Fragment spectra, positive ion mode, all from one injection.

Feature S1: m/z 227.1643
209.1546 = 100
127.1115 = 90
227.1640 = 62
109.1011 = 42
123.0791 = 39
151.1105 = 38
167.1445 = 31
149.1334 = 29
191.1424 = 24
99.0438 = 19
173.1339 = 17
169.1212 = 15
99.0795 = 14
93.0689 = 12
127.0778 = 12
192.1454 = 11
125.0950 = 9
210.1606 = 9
The ion is C13H23O3+. This scan alone may not settle the call. RT 166 s.

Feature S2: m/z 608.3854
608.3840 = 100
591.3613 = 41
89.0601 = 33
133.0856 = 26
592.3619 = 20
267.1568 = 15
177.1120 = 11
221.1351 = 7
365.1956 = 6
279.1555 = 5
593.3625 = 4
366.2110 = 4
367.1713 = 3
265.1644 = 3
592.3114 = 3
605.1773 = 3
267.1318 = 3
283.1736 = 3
The ion is C26H58NO14+. RT 167 s.

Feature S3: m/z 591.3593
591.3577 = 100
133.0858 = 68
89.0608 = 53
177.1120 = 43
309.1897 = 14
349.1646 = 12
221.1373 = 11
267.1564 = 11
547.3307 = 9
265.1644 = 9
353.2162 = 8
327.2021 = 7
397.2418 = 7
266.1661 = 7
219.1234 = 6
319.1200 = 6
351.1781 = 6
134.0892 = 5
[M+H]+ of C26H54O14, probably HO-PEG13-OH, OCCOCCOCCOCCOCCOCCOCCOCCOCCOCCOCCOCCOCCO. Class: Organooxygen compounds. RT 167 s.
Peaks: 133.0858 C6H13O3+ (*CCOCCOCCO) | 177.1120 C8H17O4+ (*CCOCCOCCOCCO) | 221.1373 C10H21O5+ (*CCOCCOCCOCCOCCO) | 265.1644 C12H25O6+ (*CCOCCOCCOCCOCCOCCO) | 309.1897 C14H29O7+ (*CCOCCOCCOCCOCCOCCOCCO) | 327.2021 C14H31O8+ (*OCCOCCOCCOCCOCCOCCOCCO) | 353.2162 C16H33O8+ (*CCOCCOCCOCCOCCOCCOCCOCCO) | 397.2418 C18H37O9+ (*CCOCCOCCOCCOCCOCCOCCOCCOCCO) | 547.3307 C24H51O13+ (C2H4O lost) | 591.3577 C26H55O14+ precursor
Candidates for C26H54O14 [M+H]+, with the chance of each: HO-PEG13-OH, OCCOCCOCCOCCOCCOCCOCCOCCOCCOCCOCCOCCOCCO 0.87 | something else 0.13

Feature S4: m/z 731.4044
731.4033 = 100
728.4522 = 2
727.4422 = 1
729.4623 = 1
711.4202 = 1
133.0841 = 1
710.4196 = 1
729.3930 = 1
Ion formula probably C31H64NaO17+. Another ion of the same compound would help confirm this. RT 168 s.

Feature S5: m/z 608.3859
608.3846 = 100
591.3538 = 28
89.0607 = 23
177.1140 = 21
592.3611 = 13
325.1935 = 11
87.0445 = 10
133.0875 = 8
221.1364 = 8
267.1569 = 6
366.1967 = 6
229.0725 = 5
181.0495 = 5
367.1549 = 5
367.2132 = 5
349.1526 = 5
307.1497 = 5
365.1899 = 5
Ion formula probably C26H58NO14+. RT 168 s.

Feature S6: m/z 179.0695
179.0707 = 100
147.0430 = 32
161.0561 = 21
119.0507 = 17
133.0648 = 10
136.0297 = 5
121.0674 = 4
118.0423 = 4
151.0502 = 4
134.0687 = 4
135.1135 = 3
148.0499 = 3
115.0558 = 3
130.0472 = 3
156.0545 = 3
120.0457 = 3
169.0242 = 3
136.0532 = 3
The ion is C10H11O3+. This scan alone may not settle the call. RT 168 s.

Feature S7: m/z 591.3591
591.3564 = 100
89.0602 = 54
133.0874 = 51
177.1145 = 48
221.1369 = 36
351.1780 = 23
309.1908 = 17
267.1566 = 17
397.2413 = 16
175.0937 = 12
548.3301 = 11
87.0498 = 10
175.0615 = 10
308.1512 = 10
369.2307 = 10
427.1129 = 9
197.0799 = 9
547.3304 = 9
[M+H]+ of C26H54O14, probably HO-PEG13-OH, OCCOCCOCCOCCOCCOCCOCCOCCOCCOCCOCCOCCOCCO. RT 169 s.

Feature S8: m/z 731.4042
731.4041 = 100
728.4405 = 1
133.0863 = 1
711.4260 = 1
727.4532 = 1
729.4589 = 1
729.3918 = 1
Ion formula probably C31H64NaO17+. Another ion of the same compound would help confirm this. RT 169 s.
